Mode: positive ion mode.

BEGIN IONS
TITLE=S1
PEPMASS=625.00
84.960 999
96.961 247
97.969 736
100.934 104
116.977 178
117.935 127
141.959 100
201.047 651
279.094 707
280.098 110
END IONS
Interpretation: Likely inorganic or metal-containing ion. RT = 0.2 min

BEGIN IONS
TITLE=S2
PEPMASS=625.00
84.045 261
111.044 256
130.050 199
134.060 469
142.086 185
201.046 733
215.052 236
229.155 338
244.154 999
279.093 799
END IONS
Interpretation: Likely inorganic or metal-containing ion. A better scan would help confirm this. RT = 0.7 min

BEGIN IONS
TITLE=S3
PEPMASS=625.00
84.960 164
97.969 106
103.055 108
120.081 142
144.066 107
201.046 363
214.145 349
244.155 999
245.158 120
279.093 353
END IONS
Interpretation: Likely inorganic or metal-containing ion. A better scan would help confirm this. RT = 1.8 min

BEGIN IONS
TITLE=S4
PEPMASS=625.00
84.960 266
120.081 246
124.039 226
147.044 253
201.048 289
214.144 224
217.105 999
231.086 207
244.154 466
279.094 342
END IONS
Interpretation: Likely inorganic or metal-containing ion. A better scan would help confirm this. RT = 2.4 min

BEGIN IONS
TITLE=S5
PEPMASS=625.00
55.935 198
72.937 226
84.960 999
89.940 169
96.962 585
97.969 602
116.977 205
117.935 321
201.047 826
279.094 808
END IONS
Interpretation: Likely inorganic or metal-containing ion. RT = 17.4 min

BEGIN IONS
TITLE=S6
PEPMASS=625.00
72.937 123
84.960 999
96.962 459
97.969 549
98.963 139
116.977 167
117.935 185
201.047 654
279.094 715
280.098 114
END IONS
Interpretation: Likely inorganic or metal-containing ion. RT = 17.9 min

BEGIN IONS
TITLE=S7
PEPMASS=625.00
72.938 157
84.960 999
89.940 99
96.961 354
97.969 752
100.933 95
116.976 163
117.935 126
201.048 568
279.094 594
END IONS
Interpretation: Likely inorganic or metal-containing ion. RT = 18.5 min

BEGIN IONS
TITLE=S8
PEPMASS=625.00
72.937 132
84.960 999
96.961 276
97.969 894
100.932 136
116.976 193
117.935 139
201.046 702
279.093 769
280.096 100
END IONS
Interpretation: Likely inorganic or metal-containing ion. RT = 19.6 min

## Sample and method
Source given for the study: cover crops
Setting: hydroponic
Method: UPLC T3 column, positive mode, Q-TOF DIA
Material: root exudate
Data set: CoverCrop RootExudates LCMS/MS DIA
Keywords: cover crops, root exudates
Accession: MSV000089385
